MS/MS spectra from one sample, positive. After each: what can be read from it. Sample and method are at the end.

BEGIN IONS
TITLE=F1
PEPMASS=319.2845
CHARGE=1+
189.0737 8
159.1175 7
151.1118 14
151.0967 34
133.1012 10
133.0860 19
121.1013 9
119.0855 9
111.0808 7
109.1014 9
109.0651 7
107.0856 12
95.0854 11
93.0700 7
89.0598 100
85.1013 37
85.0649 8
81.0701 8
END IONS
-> Tentatively Triethylene Glycol Monododecyl Ether, CCCCCCCCCCCCOCCOCCOCCO or a related isomer (C18H38O4, [M+H]+). This scan alone may not settle the call. Observed at 662 s.
Annotated peaks: 81.0701 = C6H9+; 85.0649 = C5H9O+; 85.1013 = C6H13+; 93.0700 = C7H9+; 95.0854 = C7H11+; 107.0856 = C8H11+; 109.0651 = C7H9O+; 109.1014 = C8H13+; 111.0808 = C7H11O+; 119.0855 = C9H11+; 151.0967 = C6H15O4+ (C12H24 lost); 151.1118 = C10H15O+ (C8H24O3 lost)

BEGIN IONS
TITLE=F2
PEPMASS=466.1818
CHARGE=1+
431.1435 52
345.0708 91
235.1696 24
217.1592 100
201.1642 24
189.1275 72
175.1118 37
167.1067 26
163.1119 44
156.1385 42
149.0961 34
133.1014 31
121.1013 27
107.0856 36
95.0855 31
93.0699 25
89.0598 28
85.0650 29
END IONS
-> By mass alone: 163.1119 C11H15O+, 156.1385 C9H18NO+, 107.0856 C8H11+, 95.0855 C7H11+, 93.0699 C7H9+, 89.0598 C4H9O2+, 85.0650 C5H9O+. Possible markers: 89.0598 (polyethylene glycol unit). Observed at 663 s.

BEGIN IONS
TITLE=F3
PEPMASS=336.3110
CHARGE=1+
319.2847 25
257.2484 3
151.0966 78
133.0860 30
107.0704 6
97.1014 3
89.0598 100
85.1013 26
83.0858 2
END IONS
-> Likely Triethylene Glycol Monododecyl Ether, CCCCCCCCCCCCOCCOCCOCCO or a close isomer (C18H38O4, [M+NH4]+). Observed at 662 s.
Annotated peaks: 85.1013 = C6H13+; 107.0704 = C4H11O3+; 151.0966 = C6H15O4+ (C12H27N lost); 319.2847 = C18H39O4+ (NH3 lost)
Candidates for C18H38O4 [M+NH4]+, with the chance of each: Triethylene Glycol Monododecyl Ether, CCCCCCCCCCCCOCCOCCOCCO, p=0.72; 2-[2-[2-(10-methylundecoxy)ethoxy]ethoxy]ethanol, CC(C)CCCCCCCCCOCCOCCOCCO, p=0.06; 2-[2-[2-(3-methylundecoxy)ethoxy]ethoxy]ethanol, CCCCCCCCC(C)CCOCCOCCOCCO, p=0.05; 2-[2-[2-(9-methylundecoxy)ethoxy]ethoxy]ethanol, CCC(C)CCCCCCCCOCCOCCOCCO, p=0.04; 2-[2-[2-(5-methylundecoxy)ethoxy]ethoxy]ethanol, CCCCCCC(C)CCCCOCCOCCOCCO, p=0.03; something else, p=0.10

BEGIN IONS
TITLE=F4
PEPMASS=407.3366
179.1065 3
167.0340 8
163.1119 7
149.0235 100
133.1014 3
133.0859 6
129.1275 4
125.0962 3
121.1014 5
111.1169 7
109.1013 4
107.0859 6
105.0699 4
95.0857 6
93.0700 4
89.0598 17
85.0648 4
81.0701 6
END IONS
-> Ion formula C22H47O6+; adduct and structure open. Observed at 661 s.

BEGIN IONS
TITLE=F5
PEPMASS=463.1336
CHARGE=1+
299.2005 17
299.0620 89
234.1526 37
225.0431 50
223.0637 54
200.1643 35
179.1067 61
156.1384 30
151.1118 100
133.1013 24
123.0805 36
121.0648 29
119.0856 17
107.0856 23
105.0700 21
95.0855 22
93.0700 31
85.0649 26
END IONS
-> By mass alone: 156.1384 C9H18NO+, 151.1118 C10H15O+, 121.0648 C8H9O+, 119.0856 C9H11+, 107.0856 C8H11+, 105.0700 C8H9+, 95.0855 C7H11+, 93.0700 C7H9+, 85.0649 C5H9O+. Observed at 661 s.

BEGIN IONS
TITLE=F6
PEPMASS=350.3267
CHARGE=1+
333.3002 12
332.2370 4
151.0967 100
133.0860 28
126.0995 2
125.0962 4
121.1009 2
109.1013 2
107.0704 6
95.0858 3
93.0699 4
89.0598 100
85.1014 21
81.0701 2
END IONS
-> Tentatively 2-[2-(2-tridecoxyethoxy)ethoxy]ethanol, CCCCCCCCCCCCCOCCOCCOCCO or a related isomer (C19H40O4, [M+NH4]+). Observed at 674 s.
Annotated peaks: 85.1014 = C6H13+; 93.0699 = C7H9+; 107.0704 = C4H11O3+; 151.0967 = C6H15O4+ (C13H29N lost); 333.3002 = C19H41O4+ (NH3 lost)
Candidates for C19H40O4 [M+NH4]+, with the chance of each: 2-[2-(2-tridecoxyethoxy)ethoxy]ethanol, CCCCCCCCCCCCCOCCOCCOCCO, p=0.58; something else, p=0.42

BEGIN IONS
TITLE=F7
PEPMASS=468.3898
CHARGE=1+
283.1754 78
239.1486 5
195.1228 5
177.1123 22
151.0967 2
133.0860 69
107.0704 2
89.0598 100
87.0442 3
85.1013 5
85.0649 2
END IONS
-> Ion C24H54NO7+, likely [M+NH4]+ of C24H50O7; structure open. Likely class: Organooxygen compounds. Observed at 655 s.
Annotated peaks: 85.1013 = C6H13+; 195.1228 = C8H19O5+; 239.1486 = C10H23O6+; 283.1754 = C12H27O7+ (C12H27N lost)
Candidates for C24H50O7 [M+NH4]+, with the chance of each: Hexaethylene glycol monododecyl ether, CCCCCCCCCCCCOCCOCCOCCOCCOCCOCCO, p=0.38; CCCCCCCCCCC(C)OCCOCCOCCOCCOCCOCCO (in silico), p=0.05; something else, p=0.57

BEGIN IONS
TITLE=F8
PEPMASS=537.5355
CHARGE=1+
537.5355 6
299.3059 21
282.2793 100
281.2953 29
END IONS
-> Likely N-[2-(hexadecanoylamino)ethyl]hexadecanamide, CCCCCCCCCCCCCCCC(=O)NCCNC(=O)CCCCCCCCCCCCCCC or a close isomer (C34H68N2O2, [M+H]+). Observed at 674 s.
Annotated peaks: 281.2953 = C18H37N2+; 282.2793 = C18H36NO+; 299.3059 = C18H39N2O+; 537.5355 = C34H69N2O2+ precursor
Candidates for C34H68N2O2 [M+H]+, with the chance of each: N-[2-(hexadecanoylamino)ethyl]hexadecanamide, CCCCCCCCCCCCCCCC(=O)NCCNC(=O)CCCCCCCCCCCCCCC, p=0.73; 2-hexyl-N-[2-(2-hexyldecanoylamino)ethyl]decanamide, CCCCCCCCC(CCCCCC)C(=O)NCCNC(=O)C(CCCCCC)CCCCCCCC, p=0.04; something else, p=0.23

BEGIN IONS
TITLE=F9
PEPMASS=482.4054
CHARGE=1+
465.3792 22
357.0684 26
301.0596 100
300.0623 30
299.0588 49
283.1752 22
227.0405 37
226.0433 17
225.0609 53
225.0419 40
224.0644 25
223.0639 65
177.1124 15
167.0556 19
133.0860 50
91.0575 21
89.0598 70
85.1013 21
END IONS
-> Ion C25H56NO7+, likely [M+NH4]+ of C25H52O7; structure open. Observed at 657 s.

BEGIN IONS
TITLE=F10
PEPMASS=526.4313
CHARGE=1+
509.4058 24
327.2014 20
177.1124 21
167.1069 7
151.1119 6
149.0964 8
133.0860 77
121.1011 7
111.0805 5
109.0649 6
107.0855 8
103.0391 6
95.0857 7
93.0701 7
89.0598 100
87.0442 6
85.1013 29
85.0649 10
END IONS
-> Ion C27H60NO8+, likely [M+NH4]+ of C27H56O8; structure open. Likely class: Organooxygen compounds. Observed at 654 s.
Annotated peaks: 85.0649 = C5H9O+; 85.1013 = C6H13+; 87.0442 = C4H7O2+; 93.0701 = C7H9+; 95.0857 = C7H11+; 103.0391 = C4H7O3+; 107.0855 = C8H11+; 109.0649 = C7H9O+; 111.0805 = C7H11O+; 151.1119 = C10H15O+; 167.1069 = C10H15O2+; 327.2014 = C14H31O8+ (C13H29N lost); 509.4058 = C27H57O8+ (NH3 lost)
Candidates for C27H56O8 [M+NH4]+, with the chance of each: CCCCCCCCCCCCCOCCOCCOCCOCCOCCOCCOCCO, p=0.19; CCCCCCCCCCCC(C)OCCOCCOCCOCCOCCOCCOCCO (in silico), p=0.10; something else, p=0.71

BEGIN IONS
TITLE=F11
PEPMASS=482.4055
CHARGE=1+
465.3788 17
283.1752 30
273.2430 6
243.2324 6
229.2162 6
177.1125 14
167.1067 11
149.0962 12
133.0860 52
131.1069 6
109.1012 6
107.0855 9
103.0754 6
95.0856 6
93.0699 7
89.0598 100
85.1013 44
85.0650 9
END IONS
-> Ion C25H56NO7+, likely [M+NH4]+ of C25H52O7; structure open. Likely class: Organooxygen compounds. This scan alone may not settle the call. Observed at 663 s.
Annotated peaks: 85.0650 = C5H9O+; 85.1013 = C6H13+; 93.0699 = C7H9+; 95.0856 = C7H11+; 103.0754 = C5H11O2+; 107.0855 = C8H11+; 109.1012 = C8H13+; 131.1069 = C7H15O2+; 167.1067 = C10H15O2+; 229.2162 = C14H29O2+; 243.2324 = C15H31O2+; 283.1752 = C12H27O7+ (C13H29N lost); 465.3788 = C25H53O7+ (NH3 lost)
Candidates for C25H52O7 [M+NH4]+, with the chance of each: CCCCCCCCCCCCCOCCOCCOCCOCCOCCOCCO, p=0.22; CCCCCCCCCCCC(C)OCCOCCOCCOCCOCCOCCO (in silico), p=0.06; something else, p=0.72

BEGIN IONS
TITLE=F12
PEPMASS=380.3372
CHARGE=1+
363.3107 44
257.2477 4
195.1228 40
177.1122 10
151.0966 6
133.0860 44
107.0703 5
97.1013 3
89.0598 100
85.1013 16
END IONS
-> Likely 3,6,9,12-Tetraoxatetracosan-1-ol, CCCCCCCCCCCCOCCOCCOCCOCCO or a close isomer (C20H42O5, [M+NH4]+). Likely class: Organooxygen compounds. Observed at 660 s.
Annotated peaks: 85.1013 = C6H13+; 107.0703 = C4H11O3+; 151.0966 = C6H15O4+; 195.1228 = C8H19O5+ (C12H27N lost); 363.3107 = C20H43O5+ (NH3 lost)
Candidates for C20H42O5 [M+NH4]+, with the chance of each: 3,6,9,12-Tetraoxatetracosan-1-ol, CCCCCCCCCCCCOCCOCCOCCOCCO, p=0.83; 2-[2-[2-[2-(3-methylundecoxy)ethoxy]ethoxy]ethoxy]ethanol, CCCCCCCCC(C)CCOCCOCCOCCOCCO, p=0.06; something else, p=0.11

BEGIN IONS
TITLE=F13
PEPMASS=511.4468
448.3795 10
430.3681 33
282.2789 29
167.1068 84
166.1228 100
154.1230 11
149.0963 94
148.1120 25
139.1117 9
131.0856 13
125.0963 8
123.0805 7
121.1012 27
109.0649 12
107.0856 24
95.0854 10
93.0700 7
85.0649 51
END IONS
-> Best ion formula, uncertain: C30H59N2O4+. Observed at 682 s.
Annotated peaks: 85.0649 = C5H9O+; 93.0700 = C7H9+; 95.0854 = C7H11+; 107.0856 = C8H11+; 109.0649 = C7H9O+; 125.0963 = C8H13O+; 131.0856 = C10H11+; 139.1117 = C9H15O+; 148.1120 = C10H14N+; 154.1230 = C9H16NO+; 166.1228 = C10H16NO+; 167.1068 = C10H15O2+; 282.2789 = C18H36NO+; 430.3681 = C28H48NO2+ (C2H11NO2 lost); 448.3795 = C28H50NO3+ (C2H9NO lost)

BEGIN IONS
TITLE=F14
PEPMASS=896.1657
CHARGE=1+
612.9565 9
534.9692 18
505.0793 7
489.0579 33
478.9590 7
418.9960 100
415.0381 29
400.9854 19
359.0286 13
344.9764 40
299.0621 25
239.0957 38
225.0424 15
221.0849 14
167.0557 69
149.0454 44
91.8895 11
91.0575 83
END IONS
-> By mass alone: 149.0454 C6H5N4O+. Observed at 683 s.

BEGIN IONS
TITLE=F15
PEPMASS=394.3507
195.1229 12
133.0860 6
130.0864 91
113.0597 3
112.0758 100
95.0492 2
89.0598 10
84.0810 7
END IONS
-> By mass alone: 130.0864 C6H12NO2+, 112.0758 C6H10NO+, 89.0598 C4H9O2+, 84.0810 C5H10N+. Observed at 675 s.

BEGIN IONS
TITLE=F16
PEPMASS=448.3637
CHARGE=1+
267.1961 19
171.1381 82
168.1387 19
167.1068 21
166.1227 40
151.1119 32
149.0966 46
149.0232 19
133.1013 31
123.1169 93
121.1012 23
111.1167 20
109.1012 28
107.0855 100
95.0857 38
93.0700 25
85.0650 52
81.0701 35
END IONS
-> Ion formula C24H50NO6+; adduct and structure open. This scan alone may not settle the call. Observed at 672 s.
Annotated peaks: 81.0701 = C6H9+; 85.0650 = C5H9O+; 93.0700 = C7H9+; 95.0857 = C7H11+; 107.0855 = C8H11+; 109.1012 = C8H13+; 111.1167 = C8H15+; 123.1169 = C9H15+; 151.1119 = C10H15O+; 166.1227 = C10H16NO+; 167.1068 = C10H15O2+; 168.1387 = C10H18NO+; 171.1381 = C10H19O2+

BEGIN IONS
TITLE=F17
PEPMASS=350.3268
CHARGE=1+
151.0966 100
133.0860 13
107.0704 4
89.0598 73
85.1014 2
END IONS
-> Tentatively 2-[2-(2-tridecoxyethoxy)ethoxy]ethanol, CCCCCCCCCCCCCOCCOCCOCCO or a related isomer (C19H40O4, [M+NH4]+). Likely class: Organooxygen compounds. Observed at 669 s.
Annotated peaks: 107.0704 = C4H11O3+; 151.0966 = C6H15O4+ (C13H29N lost)
Candidates for C19H40O4 [M+NH4]+, with the chance of each: 2-[2-(2-tridecoxyethoxy)ethoxy]ethanol, CCCCCCCCCCCCCOCCOCCOCCO, p=0.50; 2-[2-(2-tridecan-2-yloxyethoxy)ethoxy]ethanol, CCCCCCCCCCCC(C)OCCOCCOCCO, p=0.09; something else, p=0.41

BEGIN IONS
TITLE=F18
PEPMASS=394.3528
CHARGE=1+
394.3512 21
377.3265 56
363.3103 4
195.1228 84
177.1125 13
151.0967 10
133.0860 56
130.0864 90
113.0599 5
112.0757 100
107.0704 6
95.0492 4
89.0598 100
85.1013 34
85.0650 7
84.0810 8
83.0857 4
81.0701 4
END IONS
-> Best ion formula, uncertain: C21H48NO5+. Observed at 659 s.
Annotated peaks: 85.0650 = C5H9O+; 85.1013 = C6H13+; 107.0704 = C4H11O3+; 113.0599 = C6H9O2+; 151.0967 = C6H15O4+; 195.1228 = C8H19O5+ (C13H29N lost); 363.3103 = C20H43O5+ (CH5N lost); 377.3265 = C21H45O5+ (NH3 lost); 394.3512 = C21H48NO5+ precursor

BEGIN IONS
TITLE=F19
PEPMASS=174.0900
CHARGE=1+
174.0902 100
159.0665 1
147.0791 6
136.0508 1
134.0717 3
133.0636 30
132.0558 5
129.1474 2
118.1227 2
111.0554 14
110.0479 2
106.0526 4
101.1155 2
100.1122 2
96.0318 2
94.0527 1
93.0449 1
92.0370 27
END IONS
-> Precursor loses HCN to 147.0791. By mass alone: 134.0717 C7H8N3+, 132.0558 C7H6N3+, 100.1122 C6H14N+. Observed at 675 s.

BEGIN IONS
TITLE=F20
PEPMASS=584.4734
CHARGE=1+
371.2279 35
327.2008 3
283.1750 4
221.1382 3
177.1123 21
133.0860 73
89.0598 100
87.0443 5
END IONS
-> Tentatively CCCCCCCCCCCCCCOCCOCCOCCOCCOCCOCCOCCOCCO or a related isomer (C30H62O9, [M+NH4]+). Likely class: Organooxygen compounds. Observed at 680 s.
Annotated peaks: 87.0443 = C4H7O2+; 89.0598 = C4H9O2+; 177.1123 = C8H17O4+; 283.1750 = C12H27O7+; 371.2279 = C16H35O9+
Candidates for C30H62O9 [M+NH4]+, with the chance of each: CCCCCCCCCCCCCCOCCOCCOCCOCCOCCOCCOCCOCCO, p=0.60; something else, p=0.40

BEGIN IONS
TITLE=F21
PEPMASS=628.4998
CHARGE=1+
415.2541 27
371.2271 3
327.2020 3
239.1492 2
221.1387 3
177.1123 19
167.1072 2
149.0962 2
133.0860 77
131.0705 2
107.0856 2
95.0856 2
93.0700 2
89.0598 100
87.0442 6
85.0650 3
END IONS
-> Tentatively CCCCCCCCCCCCCCOCCOCCOCCOCCOCCOCCOCCOCCOCCO or a related isomer (C32H66O10, [M+NH4]+). Likely class: Organooxygen compounds. Observed at 678 s.
Annotated peaks: 87.0442 = C4H7O2+; 89.0598 = C4H9O2+; 177.1123 = C8H17O4+; 415.2541 = C18H39O10+
Candidates for C32H66O10 [M+NH4]+, with the chance of each: CCCCCCCCCCCCCCOCCOCCOCCOCCOCCOCCOCCOCCOCCO, p=0.65; something else, p=0.35

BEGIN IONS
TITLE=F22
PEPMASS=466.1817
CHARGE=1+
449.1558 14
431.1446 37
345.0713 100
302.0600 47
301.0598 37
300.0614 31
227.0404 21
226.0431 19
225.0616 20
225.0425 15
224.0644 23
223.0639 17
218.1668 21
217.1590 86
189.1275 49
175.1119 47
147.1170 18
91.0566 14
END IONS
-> Precursor loses NH3 to 449.1558, H2O + NH3 to 431.1446. By mass alone: 147.1170 C11H15+. Observed at 657 s.

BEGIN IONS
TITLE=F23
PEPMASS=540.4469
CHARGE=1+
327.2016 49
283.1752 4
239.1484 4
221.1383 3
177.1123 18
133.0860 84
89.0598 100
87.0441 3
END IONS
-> Tentatively CCCCCCCCCCCCCCOCCOCCOCCOCCOCCOCCOCCO or a related isomer (C28H58O8, [M+NH4]+). Likely class: Organooxygen compounds. Observed at 679 s.
Annotated peaks: 283.1752 = C12H27O7+; 327.2016 = C14H31O8+
Candidates for C28H58O8 [M+NH4]+, with the chance of each: CCCCCCCCCCCCCCOCCOCCOCCOCCOCCOCCOCCO, p=0.61; something else, p=0.39

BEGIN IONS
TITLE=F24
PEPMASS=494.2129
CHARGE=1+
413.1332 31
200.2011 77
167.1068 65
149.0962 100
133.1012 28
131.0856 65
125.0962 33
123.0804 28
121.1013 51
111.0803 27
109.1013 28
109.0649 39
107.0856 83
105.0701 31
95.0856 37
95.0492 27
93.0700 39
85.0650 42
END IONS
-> By mass alone: 167.1068 C10H15O2+, 131.0856 C10H11+, 125.0962 C8H13O+, 111.0803 C7H11O+, 109.1013 C8H13+, 109.0649 C7H9O+, 107.0856 C8H11+, 105.0701 C8H9+, 95.0856 C7H11+, 95.0492 C6H7O+, 93.0700 C7H9+, 85.0650 C5H9O+. Observed at 657 s.

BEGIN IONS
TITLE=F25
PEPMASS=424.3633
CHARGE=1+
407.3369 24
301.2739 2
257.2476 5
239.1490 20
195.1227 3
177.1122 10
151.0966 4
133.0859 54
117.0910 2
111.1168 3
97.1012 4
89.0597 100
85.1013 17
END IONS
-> Likely Laureth-5, CCCCCCCCCCCCOCCOCCOCCOCCOCCO or a close isomer (C22H46O6, [M+NH4]+). Observed at 659 s.
Annotated peaks: 85.1013 = C6H13+; 151.0966 = C6H15O4+; 239.1490 = C10H23O6+ (C12H27N lost); 407.3369 = C22H47O6+ (NH3 lost)
Candidates for C22H46O6 [M+NH4]+, with the chance of each: Laureth-5, CCCCCCCCCCCCOCCOCCOCCOCCOCCO, p=0.82; something else, p=0.18

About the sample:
Source given for the study: environmental samples
Mass spectrometer: Q Exactive
Study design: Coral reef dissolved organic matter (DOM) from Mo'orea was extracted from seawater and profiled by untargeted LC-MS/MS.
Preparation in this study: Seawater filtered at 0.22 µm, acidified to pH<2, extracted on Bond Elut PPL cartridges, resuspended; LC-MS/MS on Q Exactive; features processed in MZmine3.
Material: seawater DOM (PPL extract)
Method: Q Exactive LC-MS/MS, PPL extract
Setting: coral reef, Mo'orea
Dataset: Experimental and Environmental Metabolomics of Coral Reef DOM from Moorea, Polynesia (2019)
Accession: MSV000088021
